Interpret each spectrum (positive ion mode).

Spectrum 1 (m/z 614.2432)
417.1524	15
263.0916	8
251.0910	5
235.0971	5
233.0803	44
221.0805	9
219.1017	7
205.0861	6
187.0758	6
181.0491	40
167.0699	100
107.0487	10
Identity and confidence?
Tentatively COc1cc(C(=O)C2COC(c3cc(OC)c(OC4OC(CO)C(O)C(O)C4O)c(OC)c3)C2CO)cc(OC)c1O or a related isomer (C28H36O14, [M+NH4]+). Eluted at 8.5 min.
Peak formulas, by exact mass: 107.0487: C7H7O+ | 167.0699: C9H11O3+ | 181.0491: C9H9O4+ | 187.0758: C12H11O2+ | 205.0861: C12H13O3+ | 219.1017: C13H15O3+ | 221.0805: C12H13O4+ | 233.0803: C13H13O4+ | 235.0971: C13H15O4+ | 251.0910: C13H15O5+ | 263.0916: C14H15O5+ | 417.1524: C22H25O8+

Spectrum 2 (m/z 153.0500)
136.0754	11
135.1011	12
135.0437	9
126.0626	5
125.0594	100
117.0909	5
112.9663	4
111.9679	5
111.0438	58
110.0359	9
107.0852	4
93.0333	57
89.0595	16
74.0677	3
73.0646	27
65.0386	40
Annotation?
Fragments with one fitting formula: 65.0386 C5H5+. Eluted at 8.6 min.

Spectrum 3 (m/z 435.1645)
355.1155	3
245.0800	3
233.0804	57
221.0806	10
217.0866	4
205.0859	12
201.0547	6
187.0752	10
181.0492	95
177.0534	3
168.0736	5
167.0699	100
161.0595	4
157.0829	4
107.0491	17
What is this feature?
Tentatively Ciwujiatone, COc1cc(C(=O)C2COC(c3cc(OC)c(O)c(OC)c3)C2CO)cc(OC)c1O or a related isomer (C22H26O9, [M+H]+). Eluted at 8.5 min.
Peak formulas, by exact mass: 107.0491: C7H7O+ | 161.0595: C10H9O2+ | 167.0699: C9H11O3+ | 181.0492: C9H9O4+ | 187.0752: C12H11O2+ | 201.0547: C12H9O3+ | 205.0859: C12H13O3+ | 217.0866: C13H13O3+ | 221.0806: C12H13O4+ | 233.0804: C13H13O4+
Ranked candidates for C22H26O9 [M+H]+: Ciwujiatone, COc1cc(C(=O)C2COC(c3cc(OC)c(O)c(OC)c3)C2CO)cc(OC)c1O: 0.26 | COc1cc(C2OCC3C2COC3(O)c2cc(OC)c(O)c(OC)c2)cc(OC)c1O (in silico): 0.03 | not listed: 0.71

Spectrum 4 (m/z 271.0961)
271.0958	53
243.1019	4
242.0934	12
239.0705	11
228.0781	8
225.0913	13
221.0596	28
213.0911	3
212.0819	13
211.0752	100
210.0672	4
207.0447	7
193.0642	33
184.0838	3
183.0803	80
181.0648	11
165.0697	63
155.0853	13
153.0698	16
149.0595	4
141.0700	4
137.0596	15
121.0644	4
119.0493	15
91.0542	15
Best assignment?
Tentatively COc1cc(C=Cc2ccc(O)c(C=O)c2)ccc1O or a related isomer (C16H14O4, [M+H]+). Eluted at 8.5 min.
Peak formulas, by exact mass: 91.0542: C7H7+ | 119.0493: C8H7O+ | 121.0644: C8H9O+ | 137.0596: C8H9O2+ | 153.0698: C12H9+ | 155.0853: C12H11+ | 165.0697: C13H9+ | 181.0648: C13H9O+ | 183.0803: C13H11O+ | 193.0642: C14H9O+ | 211.0752: C14H11O2+ | 212.0819: C14H12O2+• | 221.0596: C15H9O2+ | 225.0913: C15H13O2+ | 239.0705: C15H11O3+ | 242.0934: C15H14O3+• | 243.1019: C15H15O3+ | 271.0958: C16H15O4+ precursor
Ranked candidates for C16H14O4 [M+H]+: COc1cc(C=Cc2ccc(O)c(C=O)c2)ccc1O: 0.12 | COc1cc(C=Cc2ccc(O)cc2)cc(C=O)c1O (in silico): 0.05 | not listed: 0.83

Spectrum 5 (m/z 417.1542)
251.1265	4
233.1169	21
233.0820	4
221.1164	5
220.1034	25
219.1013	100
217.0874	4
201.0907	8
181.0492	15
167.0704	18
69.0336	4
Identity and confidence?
Best ion formula, uncertain: C22H25O8+. Eluted at 8.5 min.
Peak formulas, by exact mass: 69.0336: C4H5O+ | 167.0704: C9H11O3+ | 181.0492: C9H9O4+ | 201.0907: C13H13O2+ | 219.1013: C13H15O3+ | 221.1164: C13H17O3+ | 233.1169: C14H17O3+ | 251.1265: C14H19O4+
Ranked candidates for C22H24O8 [M+H]+: CC=CC1=CC2=C(CO1)C(=O)C(C)(O)C(OC(=O)c1c(O)cc(OC)c(O)c1C)C2: 0.30 | Comazaphilone E, CC=CC1=CC2=C(CO1)C(=O)C(C)(O)C(OC(=O)c1c(C)cc(O)c(O)c1OC)C2: 0.07 | not listed: 0.63

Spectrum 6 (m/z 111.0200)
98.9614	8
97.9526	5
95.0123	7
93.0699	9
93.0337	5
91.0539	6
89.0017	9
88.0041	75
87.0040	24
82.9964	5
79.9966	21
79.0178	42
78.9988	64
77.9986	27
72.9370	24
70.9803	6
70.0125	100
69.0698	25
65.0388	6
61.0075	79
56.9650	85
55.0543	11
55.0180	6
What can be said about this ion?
Fragments with one fitting formula: 55.0180 C3H3O+. Eluted at 8.6 min.

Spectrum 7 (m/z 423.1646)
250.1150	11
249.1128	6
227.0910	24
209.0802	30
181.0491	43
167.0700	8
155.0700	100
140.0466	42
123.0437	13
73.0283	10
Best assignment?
Likely formula C21H26O9 ([M+H]+, ion C21H27O9+). Eluted at 8.4 min.
Peak formulas, by exact mass: 73.0283: C3H5O2+ | 123.0437: C7H7O2+ | 140.0466: C7H8O3+• | 155.0700: C8H11O3+ | 167.0700: C9H11O3+ | 181.0491: C9H9O4+ | 209.0802: C11H13O4+ | 227.0910: C11H15O5+ | 249.1128: C14H17O4+
Ranked candidates for C21H26O9 [M+H]+: COc1cc(C(O)C(CO)Oc2c(OC)cc(C(=O)CCO)cc2OC)ccc1O: 0.34 | not listed: 0.66

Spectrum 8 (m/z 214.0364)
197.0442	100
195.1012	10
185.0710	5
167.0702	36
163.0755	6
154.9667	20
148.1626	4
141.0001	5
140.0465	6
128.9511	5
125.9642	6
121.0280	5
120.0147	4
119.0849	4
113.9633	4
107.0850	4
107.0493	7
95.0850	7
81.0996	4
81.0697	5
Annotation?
Fragments with one fitting formula: 107.0493 C7H7O+, 81.0697 C6H9+. Eluted at 8.6 min.

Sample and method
Organisms in the study include: Bacteria, Fungi
Acquired on: Q Exactive Plus
Preparation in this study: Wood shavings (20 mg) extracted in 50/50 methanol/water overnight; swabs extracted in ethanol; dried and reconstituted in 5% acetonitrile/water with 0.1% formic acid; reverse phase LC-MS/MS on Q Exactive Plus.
Extract: 50% methanol soak
Method: reverse phase LC-MS/MS, Q Exactive Plus
Material: wood shavings extract
Project: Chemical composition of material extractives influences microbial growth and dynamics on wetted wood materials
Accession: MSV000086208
